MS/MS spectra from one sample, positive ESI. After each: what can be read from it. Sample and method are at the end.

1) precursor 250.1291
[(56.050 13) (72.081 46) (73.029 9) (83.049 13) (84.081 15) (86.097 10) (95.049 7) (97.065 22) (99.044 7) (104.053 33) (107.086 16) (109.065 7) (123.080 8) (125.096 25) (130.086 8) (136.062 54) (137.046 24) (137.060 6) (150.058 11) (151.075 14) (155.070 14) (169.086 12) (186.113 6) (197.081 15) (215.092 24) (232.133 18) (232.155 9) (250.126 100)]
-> Losses from the precursor: H2O + NH3 to 215.092, CH2O2 + H2O to 186.113. Fragments with one fitting formula: 136.062 C5H6N5+, 130.086 C6H12NO2+, 99.044 C5H7O2+, 97.065 C6H9O+, 86.097 C5H12N+, 84.081 C5H10N+, 83.049 C5H7O+, 73.029 C3H5O2+, 72.081 C4H10N+, 56.050 C3H6N+. Observed at 0.5 min.

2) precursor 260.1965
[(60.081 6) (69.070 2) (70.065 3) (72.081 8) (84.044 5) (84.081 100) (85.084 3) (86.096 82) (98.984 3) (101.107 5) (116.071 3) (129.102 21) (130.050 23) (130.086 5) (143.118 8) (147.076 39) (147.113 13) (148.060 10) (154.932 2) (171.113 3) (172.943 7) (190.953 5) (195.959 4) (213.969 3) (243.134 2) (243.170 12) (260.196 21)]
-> Likely H-Lys-Leu-OH, CC(C)CC(NC(=O)C(N)CCCCN)C(=O)O or a close isomer (C12H25N3O3, [M+H]+). Class: Carboxylic acids and derivatives. Estimated probability 0.74. Observed at 0.4 min.
Fragment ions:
60.081 = C3H10N+
72.081 = C4H10N+
84.044 = C4H6NO+
84.081 = C5H10N+
86.096 = C5H12N+
101.107 = C5H13N2+
129.102 = C6H13N2O+
130.050 = C5H8NO3+
130.086 = C6H12NO2+
143.118 = C7H15N2O+
147.076 = C5H11N2O3+
147.113 = C6H15N2O2+
243.170 = C12H23N2O3+ (NH3 lost)
260.196 = C12H26N3O3+ (precursor)
Possible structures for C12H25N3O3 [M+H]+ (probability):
Lysyl-Isoleucine, CCC(C)C(NC(=O)C(N)CCCCN)C(=O)O: 0.09
isoleucyl-lysine, CCC(C)C(N)C(=O)NC(CCCCN)C(=O)O: 0.05
H-Lys-Leu-OH, CC(C)CC(NC(=O)C(N)CCCCN)C(=O)O: 0.05
6-amino-2-(2-aminohexanoylamino)hexanoic acid, CCCCC(N)C(=O)NC(CCCCN)C(=O)O: 0.03
not listed: 0.78

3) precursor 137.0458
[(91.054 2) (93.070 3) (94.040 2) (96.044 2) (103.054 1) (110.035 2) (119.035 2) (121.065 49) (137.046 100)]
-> Tentative composition C5H5N4O+. Observed at 0.3 min.

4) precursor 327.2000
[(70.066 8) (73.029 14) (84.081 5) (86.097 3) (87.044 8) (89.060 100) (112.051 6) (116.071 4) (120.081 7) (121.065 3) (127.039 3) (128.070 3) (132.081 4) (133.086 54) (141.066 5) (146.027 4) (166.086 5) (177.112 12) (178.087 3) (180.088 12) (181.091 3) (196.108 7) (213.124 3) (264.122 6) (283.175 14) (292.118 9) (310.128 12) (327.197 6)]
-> [M+H]+ of C14H30O8, probably heptaethylene glycol, OCCOCCOCCOCCOCCOCCOCCO. This scan alone may not settle the call. Estimated probability 0.73. Observed at 0.5 min.
Fragment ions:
73.029 = C3H5O2+
87.044 = C4H7O2+
89.060 = C4H9O2+ (*CCOCCO)
133.086 = C6H13O3+ (*CCOCCOCCO)
177.112 = C8H17O4+ (*CCOCCOCCOCCO)
283.175 = C12H27O7+ (C2H4O lost)
Possible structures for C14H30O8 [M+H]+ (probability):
heptaethylene glycol, OCCOCCOCCOCCOCCOCCOCCO: 0.73
not listed: 0.27

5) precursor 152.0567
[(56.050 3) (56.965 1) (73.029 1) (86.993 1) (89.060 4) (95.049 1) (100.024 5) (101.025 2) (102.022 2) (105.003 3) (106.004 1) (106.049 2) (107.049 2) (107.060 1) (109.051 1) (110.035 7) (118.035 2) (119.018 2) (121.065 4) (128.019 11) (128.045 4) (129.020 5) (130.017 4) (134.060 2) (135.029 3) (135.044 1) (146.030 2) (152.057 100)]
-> Ion formula C5H6N5O+; adduct and structure open. Observed at 0.3 min.

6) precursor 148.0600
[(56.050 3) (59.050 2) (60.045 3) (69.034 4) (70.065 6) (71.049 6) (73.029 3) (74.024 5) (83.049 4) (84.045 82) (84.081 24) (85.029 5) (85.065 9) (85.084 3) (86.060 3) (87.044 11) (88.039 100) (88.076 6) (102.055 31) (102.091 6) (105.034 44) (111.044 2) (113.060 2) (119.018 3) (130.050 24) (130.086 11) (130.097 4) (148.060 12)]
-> Ion formula C5H10NO4+; adduct and structure open. Class: Carboxylic acids and derivatives. This scan alone may not settle the call. Estimated probability 0.98. Observed at 0.3 min.
Fragment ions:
69.034 = C4H5O+ (CH5NO3 lost)
70.065 = C4H8N+ (CH2O4 lost)
71.049 = C4H7O+ (CH3NO3 lost)
74.024 = C2H4NO2+ (C3H6O2 lost)
84.045 = C4H6NO+ (CH2O2 + H2O lost)
85.029 = C4H5O2+ (CH5NO2 lost)
87.044 = C4H7O2+ (CH3NO2 lost)
88.039 = C3H6NO2+ (C2H4O2 lost)
102.055 = C4H8NO2+ (CH2O2 lost)
130.050 = C5H8NO3+ (H2O lost)
148.060 = C5H10NO4+ (precursor)

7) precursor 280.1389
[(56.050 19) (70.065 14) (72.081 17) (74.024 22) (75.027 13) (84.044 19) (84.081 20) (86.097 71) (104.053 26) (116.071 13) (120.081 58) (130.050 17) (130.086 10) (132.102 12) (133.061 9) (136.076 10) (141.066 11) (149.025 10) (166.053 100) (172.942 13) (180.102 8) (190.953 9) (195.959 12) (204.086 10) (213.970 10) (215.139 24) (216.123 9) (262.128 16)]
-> Tentative composition C11H22NO7+. Estimated probability 0.63. Observed at 0.4 min.
Fragment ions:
56.050 = C3H6N+
70.065 = C4H8N+
72.081 = C4H10N+
74.024 = C2H4NO2+
84.044 = C4H6NO+
84.081 = C5H10N+
86.097 = C5H12N+
116.071 = C5H10NO2+
120.081 = C8H10N+
130.050 = C5H8NO3+
130.086 = C6H12NO2+
132.102 = C6H14NO2+
136.076 = C8H10NO+
180.102 = C10H14NO2+
204.086 = C8H14NO5+ (C3H8O2 lost)
216.123 = C10H18NO4+ (CH2O2 + H2O lost)
262.128 = C11H20NO6+ (H2O lost)

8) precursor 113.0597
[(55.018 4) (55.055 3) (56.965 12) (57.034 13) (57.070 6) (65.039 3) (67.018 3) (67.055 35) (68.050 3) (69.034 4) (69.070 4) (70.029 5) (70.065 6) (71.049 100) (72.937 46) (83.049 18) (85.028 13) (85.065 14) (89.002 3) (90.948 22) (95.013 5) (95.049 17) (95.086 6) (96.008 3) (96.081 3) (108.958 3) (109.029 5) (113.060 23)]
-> Likely formula C6H8O2 ([M+H]+, ion C6H9O2+). This scan alone may not settle the call. Estimated probability 0.80. Observed at 0.5 min.
Fragment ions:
57.034 = C3H5O+ (C3H4O lost)
57.070 = C4H9+ (C2O2 lost)
67.055 = C5H7+ (CH2O2 lost)
69.070 = C5H9+ (CO2 lost)
71.049 = C4H7O+ (C2H2O lost)
83.049 = C5H7O+ (CH2O lost)
85.028 = C4H5O2+ (C2H4 lost)
85.065 = C5H9O+ (CO lost)
95.049 = C6H7O+ (H2O lost)
113.060 = C6H9O2+ (precursor)

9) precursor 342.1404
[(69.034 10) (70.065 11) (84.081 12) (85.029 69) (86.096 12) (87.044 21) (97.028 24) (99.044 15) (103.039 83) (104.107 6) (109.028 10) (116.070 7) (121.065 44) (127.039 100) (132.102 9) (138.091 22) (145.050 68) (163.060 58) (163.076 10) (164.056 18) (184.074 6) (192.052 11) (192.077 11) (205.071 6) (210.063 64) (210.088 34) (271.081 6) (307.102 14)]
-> Tentative composition C12H24NO10+. This scan alone may not settle the call. Estimated probability 0.55. Observed at 0.4 min.
Fragment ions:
69.034 = C4H5O+
70.065 = C4H8N+
84.081 = C5H10N+
85.029 = C4H5O2+
86.096 = C5H12N+
87.044 = C4H7O2+
97.028 = C5H5O2+
99.044 = C5H7O2+
103.039 = C4H7O3+
104.107 = C5H14NO+
109.028 = C6H5O2+
116.070 = C5H10NO2+
121.065 = C8H9O+
127.039 = C6H7O3+
132.102 = C6H14NO2+
138.091 = C8H12NO+
145.050 = C6H9O4+
163.060 = C6H11O5+
163.076 = C10H11O2+
205.071 = C8H13O6+
210.088 = C11H14O4+•
271.081 = C12H15O7+ (H9NO3 lost)
307.102 = C12H19O9+ (H2O + NH3 lost)

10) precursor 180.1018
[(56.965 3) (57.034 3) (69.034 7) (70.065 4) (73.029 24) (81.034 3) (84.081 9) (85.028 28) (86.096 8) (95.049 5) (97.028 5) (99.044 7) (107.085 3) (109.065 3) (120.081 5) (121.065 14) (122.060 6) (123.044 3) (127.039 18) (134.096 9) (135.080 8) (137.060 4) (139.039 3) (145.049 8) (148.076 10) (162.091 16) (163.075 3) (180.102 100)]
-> Losses from the precursor: H2O to 162.091, CH4O to 148.076, CH3NO to 135.080, CH2O2 to 134.096. Fragments with one fitting formula: 135.080 C9H11O+, 134.096 C9H12N+, 123.044 C7H7O2+, 122.060 C7H8NO+, 121.065 C8H9O+, 120.081 C8H10N+, 109.065 C7H9O+, 107.085 C8H11+, 99.044 C5H7O2+, 97.028 C5H5O2+, 95.049 C6H7O+, 86.096 C5H12N+, 85.028 C4H5O2+, 84.081 C5H10N+, 81.034 C5H5O+, 73.029 C3H5O2+, 70.065 C4H8N+, 69.034 C4H5O+, 57.034 C3H5O+. Observed at 0.5 min.

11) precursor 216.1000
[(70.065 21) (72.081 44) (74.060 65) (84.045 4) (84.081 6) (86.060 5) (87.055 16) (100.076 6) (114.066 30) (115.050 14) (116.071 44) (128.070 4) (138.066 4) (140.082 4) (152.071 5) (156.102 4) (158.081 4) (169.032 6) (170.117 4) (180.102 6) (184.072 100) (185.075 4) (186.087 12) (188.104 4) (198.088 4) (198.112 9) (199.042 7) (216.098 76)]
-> Fragments with one fitting formula: 116.071 C5H10NO2+, 100.076 C5H10NO+, 84.081 C5H10N+, 74.060 C3H8NO+, 72.081 C4H10N+, 70.065 C4H8N+. Observed at 0.3 min.

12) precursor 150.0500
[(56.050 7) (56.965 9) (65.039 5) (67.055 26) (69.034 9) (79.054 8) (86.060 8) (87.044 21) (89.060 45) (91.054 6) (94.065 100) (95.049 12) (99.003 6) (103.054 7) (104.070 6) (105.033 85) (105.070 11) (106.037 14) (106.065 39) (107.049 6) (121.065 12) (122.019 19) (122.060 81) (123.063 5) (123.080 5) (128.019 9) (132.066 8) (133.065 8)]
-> Losses from the precursor: C2H4 to 122.019. Fragments with one fitting formula: 105.070 C8H9+, 103.054 C8H7+, 91.054 C7H7+, 79.054 C6H7+. Observed at 0.4 min.

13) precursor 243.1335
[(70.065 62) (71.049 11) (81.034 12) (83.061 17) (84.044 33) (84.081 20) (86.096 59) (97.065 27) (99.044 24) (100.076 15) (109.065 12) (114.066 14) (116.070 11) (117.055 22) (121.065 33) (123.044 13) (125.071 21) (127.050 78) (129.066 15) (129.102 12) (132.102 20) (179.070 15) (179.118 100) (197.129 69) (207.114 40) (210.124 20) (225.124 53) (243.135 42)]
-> Likely formula C11H18N2O4 ([M+H]+, ion C11H19N2O4+). Estimated probability 0.89. Observed at 0.5 min.
Fragment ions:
70.065 = C4H8N+
71.049 = C4H7O+
81.034 = C5H5O+
83.061 = C4H7N2+
84.044 = C4H6NO+
84.081 = C5H10N+
86.096 = C5H12N+
97.065 = C6H9O+
99.044 = C5H7O2+
100.076 = C5H10NO+
109.065 = C7H9O+
116.070 = C5H10NO2+
117.055 = C5H9O3+
121.065 = C8H9O+
123.044 = C7H7O2+
125.071 = C6H9N2O+
127.050 = C5H7N2O2+
129.066 = C5H9N2O2+
129.102 = C6H13N2O+
132.102 = C6H14NO2+
179.070 = C10H11O3+ (CH8N2O lost)
179.118 = C10H15N2O+ (CH2O2 + H2O lost)
197.129 = C10H17N2O2+ (CH2O2 lost)
225.124 = C11H17N2O3+ (H2O lost)
243.135 = C11H19N2O4+ (precursor)
Possible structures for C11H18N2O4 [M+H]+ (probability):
CC(C)CC1NC(=O)C(CCC(=O)O)NC1=O: 0.05
Pyroglutamylleucine, CC(C)CC(NC(=O)C1CCC(=O)N1)C(=O)O: 0.05
5-amino-2-(hex-2-enoylamino)-5-oxopentanoic acid, CCCC=CC(=O)NC(CCC(N)=O)C(=O)O (in silico): 0.04
PyroglutamylIsoleucine, CCC(C)C(NC(=O)C1CCC(=O)N1)C(=O)O: 0.03
not listed: 0.83

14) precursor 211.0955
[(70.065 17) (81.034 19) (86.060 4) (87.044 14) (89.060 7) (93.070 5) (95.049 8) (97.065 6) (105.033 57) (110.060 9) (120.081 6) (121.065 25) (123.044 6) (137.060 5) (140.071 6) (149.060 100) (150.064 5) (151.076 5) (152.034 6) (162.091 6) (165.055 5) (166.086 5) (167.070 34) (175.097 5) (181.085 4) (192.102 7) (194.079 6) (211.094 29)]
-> Fragments with one fitting formula: 140.071 C7H10NO2+, 123.044 C7H7O2+, 121.065 C8H9O+, 120.081 C8H10N+, 97.065 C6H9O+, 95.049 C6H7O+, 89.060 C4H9O2+, 87.044 C4H7O2+, 81.034 C5H5O+, 70.065 C4H8N+. Observed at 0.5 min.

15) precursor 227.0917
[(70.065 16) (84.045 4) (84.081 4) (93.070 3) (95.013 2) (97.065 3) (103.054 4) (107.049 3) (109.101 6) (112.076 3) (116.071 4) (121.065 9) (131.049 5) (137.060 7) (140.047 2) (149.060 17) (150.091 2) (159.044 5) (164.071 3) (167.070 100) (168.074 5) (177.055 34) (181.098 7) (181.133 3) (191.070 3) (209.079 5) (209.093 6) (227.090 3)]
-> Losses from the precursor: C2H4O2 to 167.070. Fragments with one fitting formula: 121.065 C8H9O+, 109.101 C8H13+, 70.065 C4H8N+. Observed at 0.4 min.

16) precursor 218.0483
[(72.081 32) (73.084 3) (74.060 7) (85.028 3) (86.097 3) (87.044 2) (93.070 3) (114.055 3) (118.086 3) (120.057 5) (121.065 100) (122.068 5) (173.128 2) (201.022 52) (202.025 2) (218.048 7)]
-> Tentatively Tyramine O-sulfate, NCCc1ccc(OS(=O)(=O)O)cc1 (C8H11NO4S, [M+H]+). Class: Organic sulfuric acids and derivatives. Estimated probability 0.64. Observed at 0.4 min.
Fragment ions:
72.081 = C4H10N+
74.060 = C3H8NO+
121.065 = C8H9O+ (H3NO3S lost)
201.022 = C8H9O4S+ (NH3 lost)
218.048 = C8H12NO4S+ (precursor)
Possible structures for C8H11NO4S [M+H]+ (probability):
Tyramine O-sulfate, NCCc1ccc(OS(=O)(=O)O)cc1: 0.64
not listed: 0.36

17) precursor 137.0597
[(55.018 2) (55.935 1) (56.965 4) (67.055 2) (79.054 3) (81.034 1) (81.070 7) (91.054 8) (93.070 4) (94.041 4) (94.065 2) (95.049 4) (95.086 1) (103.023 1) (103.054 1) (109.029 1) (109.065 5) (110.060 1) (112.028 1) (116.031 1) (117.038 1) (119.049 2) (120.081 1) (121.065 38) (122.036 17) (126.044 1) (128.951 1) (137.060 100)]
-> Ion formula C8H9O2+; adduct and structure open. Estimated probability 1.00. Observed at 0.5 min.
Fragment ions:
55.018 = C3H3O+ (C5H6O lost)
67.055 = C5H7+ (C3H2O2 lost)
79.054 = C6H7+ (C2H2O2 lost)
81.070 = C6H9+ (C2O2 lost)
91.054 = C7H7+ (CH2O2 lost)
93.070 = C7H9+ (CO2 lost)
94.041 = C6H6O+•
95.049 = C6H7O+ (C2H2O lost)
109.065 = C7H9O+ (CO lost)
119.049 = C8H7O+ (H2O lost)
122.036 = C7H6O2+•
137.060 = C8H9O2+ (precursor)

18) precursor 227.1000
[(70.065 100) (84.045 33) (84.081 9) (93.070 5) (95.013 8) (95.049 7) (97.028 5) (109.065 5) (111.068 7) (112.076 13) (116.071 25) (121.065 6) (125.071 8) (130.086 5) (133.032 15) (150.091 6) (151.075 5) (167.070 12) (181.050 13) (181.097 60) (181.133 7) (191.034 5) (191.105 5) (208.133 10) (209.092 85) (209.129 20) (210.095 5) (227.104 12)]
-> Likely formula C10H14N2O4 ([M+H]+, ion C10H15N2O4+). Class: Carboxylic acids and derivatives. Estimated probability 0.74. Observed at 0.5 min.
Fragment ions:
70.065 = C4H8N+
84.045 = C4H6NO+
84.081 = C5H10N+
93.070 = C7H9+
95.013 = C5H3O2+
95.049 = C6H7O+
97.028 = C5H5O2+
109.065 = C7H9O+
112.076 = C6H10NO+
116.071 = C5H10NO2+
121.065 = C8H9O+
125.071 = C6H9N2O+
130.086 = C6H12NO2+ (C4H3NO2 lost)
150.091 = C9H12NO+ (CH3NO3 lost)
151.075 = C9H11O2+ (CH4N2O2 lost)
167.070 = C9H11O3+ (CH4N2O lost)
181.050 = C9H9O4+ (CH6N2 lost)
181.097 = C9H13N2O2+ (CH2O2 lost)
209.092 = C10H13N2O3+ (H2O lost)
227.104 = C10H15N2O4+ (precursor)

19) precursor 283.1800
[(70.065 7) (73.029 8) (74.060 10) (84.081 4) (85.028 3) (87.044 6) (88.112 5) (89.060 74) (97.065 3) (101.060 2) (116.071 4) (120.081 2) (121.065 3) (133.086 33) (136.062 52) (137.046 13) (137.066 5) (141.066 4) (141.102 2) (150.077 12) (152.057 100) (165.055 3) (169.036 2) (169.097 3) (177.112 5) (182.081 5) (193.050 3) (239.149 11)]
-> Fragments with one fitting formula: 133.086 C6H13O3+, 89.060 C4H9O2+, 74.060 C3H8NO+, 73.029 C3H5O2+, 70.065 C4H8N+. Observed at 0.4 min.

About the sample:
Source given for the study: environmental samples
Acquired on: Q Exactive
Preparation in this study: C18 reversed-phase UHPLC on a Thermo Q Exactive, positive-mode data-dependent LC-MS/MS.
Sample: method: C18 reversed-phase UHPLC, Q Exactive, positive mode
Data set: EMP 500 Metabolomics
Accession: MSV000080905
